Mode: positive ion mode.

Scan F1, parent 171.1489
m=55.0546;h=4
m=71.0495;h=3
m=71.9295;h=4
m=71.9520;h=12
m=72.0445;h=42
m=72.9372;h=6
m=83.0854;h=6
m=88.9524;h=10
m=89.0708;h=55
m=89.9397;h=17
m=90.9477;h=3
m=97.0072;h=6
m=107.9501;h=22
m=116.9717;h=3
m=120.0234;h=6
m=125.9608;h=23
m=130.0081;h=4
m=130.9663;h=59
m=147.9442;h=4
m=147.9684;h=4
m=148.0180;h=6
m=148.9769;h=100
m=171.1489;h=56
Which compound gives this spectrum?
Ion formula probably C9H19N2O+. Much of the strong signal is not assigned to this ion. Elutes at 2.4 min.

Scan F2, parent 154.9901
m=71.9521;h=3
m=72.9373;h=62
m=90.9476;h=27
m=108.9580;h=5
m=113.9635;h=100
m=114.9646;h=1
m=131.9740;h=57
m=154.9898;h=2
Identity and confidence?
Reads as inorganic or metal-containing ion. Confidence 0.80. Elutes at 2.2 min.

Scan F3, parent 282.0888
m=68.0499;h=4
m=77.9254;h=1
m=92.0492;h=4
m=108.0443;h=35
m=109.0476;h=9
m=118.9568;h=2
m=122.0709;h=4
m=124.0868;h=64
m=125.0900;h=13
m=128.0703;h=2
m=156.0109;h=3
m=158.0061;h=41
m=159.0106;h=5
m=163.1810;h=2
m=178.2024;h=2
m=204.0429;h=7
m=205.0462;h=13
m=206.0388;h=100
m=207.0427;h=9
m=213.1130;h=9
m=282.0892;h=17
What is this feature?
Low-mass fragments fit 124.0868 C6H10N3+, 108.0443 C6H6NO+. Elutes at 2.3 min.

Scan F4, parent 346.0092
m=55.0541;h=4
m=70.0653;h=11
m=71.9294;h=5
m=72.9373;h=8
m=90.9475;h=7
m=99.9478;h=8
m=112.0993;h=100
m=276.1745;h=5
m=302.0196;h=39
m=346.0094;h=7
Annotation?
Precursor loses CO2 to 302.0196. Low-mass fragments fit 70.0653 C4H8N+. Elutes at 2.6 min.

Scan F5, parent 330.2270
m=83.0733;h=5
m=84.0804;h=8 "C5H10N+"
m=95.0848;h=6 "C7H11+"
m=116.1067;h=100 "C6H14NO+"
m=123.1165;h=34 "C9H15+"
m=225.0538;h=8
m=241.7298;h=6
m=278.0042;h=7
m=287.0548;h=8
m=330.2267;h=35 "precursor"
Annotation?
Ion formula probably C17H32NO5+. Confidence 0.72. Elutes at 2.6 min.

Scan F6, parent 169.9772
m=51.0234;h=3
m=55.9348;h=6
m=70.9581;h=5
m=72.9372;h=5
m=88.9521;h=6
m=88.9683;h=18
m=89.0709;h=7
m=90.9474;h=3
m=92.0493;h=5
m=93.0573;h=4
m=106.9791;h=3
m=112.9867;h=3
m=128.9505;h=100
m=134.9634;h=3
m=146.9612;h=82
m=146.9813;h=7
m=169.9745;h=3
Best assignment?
Reads as inorganic or metal-containing ion. Confidence 0.80. Elutes at 2.6 min.

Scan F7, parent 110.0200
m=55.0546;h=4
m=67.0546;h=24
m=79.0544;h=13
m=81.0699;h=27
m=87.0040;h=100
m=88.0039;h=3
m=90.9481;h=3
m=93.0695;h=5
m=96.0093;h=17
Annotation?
Likely magnesium adduct ion: MgC2H4N3O+. A better scan would help confirm this. Confidence 0.90. Elutes at 2.5 min.

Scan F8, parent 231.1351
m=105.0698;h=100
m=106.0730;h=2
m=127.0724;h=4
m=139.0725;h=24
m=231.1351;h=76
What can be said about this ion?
[M+H]+ of C11H14N6; best candidate, uncertain: 2-N-[(2-methylphenyl)methyl]-1,3,5-triazine-2,4,6-triamine, Cc1ccccc1CNc1nc(N)nc(N)n1. Class: Benzene and substituted derivatives. Confidence 0.51. Elutes at 2.7 min.
Ranked candidates for C11H14N6 [M+H]+: 2-N-[(2-methylphenyl)methyl]-1,3,5-triazine-2,4,6-triamine, Cc1ccccc1CNc1nc(N)nc(N)n1: 0.51; 2-N-[(4-methylphenyl)methyl]-1,3,5-triazine-2,4,6-triamine, Cc1ccc(CNc2nc(N)nc(N)n2)cc1: 0.04; other: 0.45

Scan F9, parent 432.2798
m=87.0440;h=5 "C4H7O2+"
m=89.0597;h=100 "C4H9O2+"
m=90.0629;h=1
m=107.0700;h=2
m=131.0701;h=1
m=133.0857;h=56 "C6H13O3+"
m=175.0964;h=1
m=177.1120;h=13 "C8H17O4+"
m=327.2011;h=1
m=371.2270;h=1
m=415.2534;h=10 "C18H39O10+"
What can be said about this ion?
[M+NH4]+ of C18H38O10, probably Nonaethylene glycol, OCCOCCOCCOCCOCCOCCOCCOCCOCCO. Class: Organooxygen compounds. Confidence 0.88. Elutes at 2.6 min.
Ranked candidates for C18H38O10 [M+NH4]+: Nonaethylene glycol, OCCOCCOCCOCCOCCOCCOCCOCCOCCO: 0.88; other: 0.12

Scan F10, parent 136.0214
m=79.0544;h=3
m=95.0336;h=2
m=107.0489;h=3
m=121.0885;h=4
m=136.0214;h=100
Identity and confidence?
Ion formula probably C7H6NS+. Elutes at 2.5 min.

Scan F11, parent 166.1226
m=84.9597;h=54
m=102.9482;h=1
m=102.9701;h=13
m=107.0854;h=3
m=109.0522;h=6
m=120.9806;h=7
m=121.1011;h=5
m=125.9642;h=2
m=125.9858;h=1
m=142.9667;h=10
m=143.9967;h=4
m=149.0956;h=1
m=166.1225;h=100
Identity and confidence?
Ion formula probably C10H16NO+. Elutes at 2.6 min.

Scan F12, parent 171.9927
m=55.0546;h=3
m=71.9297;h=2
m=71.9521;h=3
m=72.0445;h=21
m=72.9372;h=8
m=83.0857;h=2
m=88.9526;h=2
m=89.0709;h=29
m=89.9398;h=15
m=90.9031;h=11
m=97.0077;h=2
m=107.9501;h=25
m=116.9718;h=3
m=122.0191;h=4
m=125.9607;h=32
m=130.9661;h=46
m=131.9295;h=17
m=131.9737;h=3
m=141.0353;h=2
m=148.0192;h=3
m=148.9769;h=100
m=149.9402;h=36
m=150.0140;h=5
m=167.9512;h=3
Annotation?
Reads as inorganic or metal-containing ion. Confidence 0.80. Elutes at 2.4 min.

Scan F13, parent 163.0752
m=63.9311;h=5
m=65.9887;h=5
m=80.9453;h=10
m=84.9596;h=24
m=91.0541;h=100 "C7H7+"
m=116.9658;h=25
m=135.0439;h=68 "C8H7O2+"
m=139.9819;h=50
m=140.0294;h=14
m=140.9838;h=6
m=163.0751;h=52 "precursor"
Annotation?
Ion C10H11O2+, likely [M+H]+ of C10H10O2; structure open. Confidence 0.82. Elutes at 2.3 min.
Ranked candidates for C10H10O2 [M+H]+: 3-methyl-2,3-dihydro-1-benzofuran-7-carbaldehyde, CC1COc2c(C=O)cccc21: 0.09; 7-methyl-6,7-dihydrochromen-2-one, CC1C=c2oc(=O)ccc2=CC1: 0.05; 3-phenylprop-1-enyl formate, O=COC=CCc1ccccc1: 0.05; other: 0.81

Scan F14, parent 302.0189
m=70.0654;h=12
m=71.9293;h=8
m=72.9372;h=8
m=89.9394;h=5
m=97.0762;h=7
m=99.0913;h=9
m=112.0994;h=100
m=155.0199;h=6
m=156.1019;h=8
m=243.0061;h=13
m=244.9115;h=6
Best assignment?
Ranked ion formulas (unconfirmed): C11H13ClN3OS2+ (59% of fragment height). Low-mass fragments fit 99.0913 C5H11N2+, 97.0762 C5H9N2+, 70.0654 C4H8N+. Elutes at 2.6 min.

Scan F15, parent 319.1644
m=50.9604;h=5
m=60.0811;h=30 "C3H10N+"
m=85.0284;h=93 "C4H5O2+"
m=86.0057;h=9
m=89.0084;h=7
m=95.0856;h=13 "C7H11+"
m=116.0162;h=11
m=123.0805;h=12 "C8H11O+"
m=130.0652;h=100 "C9H8N+"
m=137.1393;h=7
m=154.1229;h=16 "C9H16NO+"
m=155.0524;h=29
m=158.1174;h=7 "C8H16NO2+"
m=176.0703;h=34 "C10H10NO2+"
m=198.0943;h=27
m=216.1044;h=15
m=319.1648;h=67 "precursor"
Identity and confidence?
[M+H]+ of C17H22N2O4; best candidate, uncertain: C[N+](C)(C)CC(CC(=O)[O-])OC(=O)Cc1c[nH]c2ccccc12. Confidence 0.61. Elutes at 2.6 min.
Ranked candidates for C17H22N2O4 [M+H]+: C[N+](C)(C)CC(CC(=O)[O-])OC(=O)Cc1c[nH]c2ccccc12: 0.61; C[N+](C)(C)CC(CC(=O)[O-])OC(=O)Cn1ccc2ccccc21 (in silico): 0.03; other: 0.36

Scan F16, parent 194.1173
m=58.0655;h=20 "C3H8N+"
m=70.9422;h=1
m=71.9520;h=8
m=107.0487;h=4 "C7H7O+"
m=111.9680;h=3
m=112.9784;h=1
m=129.9787;h=2
m=130.9886;h=3
m=135.0438;h=66 "C8H7O2+"
m=136.0471;h=3
m=194.1172;h=100 "precursor"
Annotation?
[M]+ of C11H16NO2; a weak lead is (4-carboxyphenyl)methyl-trimethylazanium, C[N+](C)(C)Cc1ccc(C(=O)O)cc1 or something close to it. Confidence 0.52. Elutes at 2.7 min.
Ranked candidates for C11H16NO2 [M]+: (4-carboxyphenyl)methyl-trimethylazanium, C[N+](C)(C)Cc1ccc(C(=O)O)cc1: 0.39; (3-carboxyphenyl)methyl-trimethylazanium, C[N+](C)(C)Cc1cccc(C(=O)O)c1: 0.06; other: 0.55

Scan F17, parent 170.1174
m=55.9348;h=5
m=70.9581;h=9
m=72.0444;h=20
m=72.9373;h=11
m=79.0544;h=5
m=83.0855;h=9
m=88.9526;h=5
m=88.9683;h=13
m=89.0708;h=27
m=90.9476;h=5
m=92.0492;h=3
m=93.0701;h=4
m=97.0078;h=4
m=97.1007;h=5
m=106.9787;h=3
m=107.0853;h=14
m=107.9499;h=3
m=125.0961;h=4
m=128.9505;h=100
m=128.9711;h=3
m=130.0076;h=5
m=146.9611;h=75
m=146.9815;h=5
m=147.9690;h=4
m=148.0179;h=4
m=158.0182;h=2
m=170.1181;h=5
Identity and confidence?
Composition C9H16NO2+; not identified further. Much of the strong signal is not assigned to this ion. Elutes at 2.6 min.

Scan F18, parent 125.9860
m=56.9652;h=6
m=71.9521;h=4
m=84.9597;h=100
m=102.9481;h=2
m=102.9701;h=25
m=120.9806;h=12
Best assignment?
Likely calcium adduct ion: CaC3H4NO2+. Confidence 0.65. Elutes at 2.4 min.

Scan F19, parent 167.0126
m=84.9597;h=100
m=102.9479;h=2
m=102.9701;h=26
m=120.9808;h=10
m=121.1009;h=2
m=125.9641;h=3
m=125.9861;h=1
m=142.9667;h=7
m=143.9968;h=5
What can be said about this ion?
Reads as inorganic or metal-containing ion. Confidence 0.80. Elutes at 2.3 min.

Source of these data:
Source: Homo sapiens
Acquired on: Q Exactive
Preparation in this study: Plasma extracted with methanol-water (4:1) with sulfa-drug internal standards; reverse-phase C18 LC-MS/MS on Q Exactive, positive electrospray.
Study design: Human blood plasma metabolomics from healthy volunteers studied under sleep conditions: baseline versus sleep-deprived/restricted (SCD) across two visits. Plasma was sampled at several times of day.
Clinical group: sleep deprivation
Method: C18 positive mode Q Exactive
Material: blood plasma
Sampling clock time: 5:20
Extract: methanol-water (4:1)
Time: Visit1
Data set: ONR Primary - Human-Plasma
Keywords: GNPS, metabolomics, sleep, humans
Accession: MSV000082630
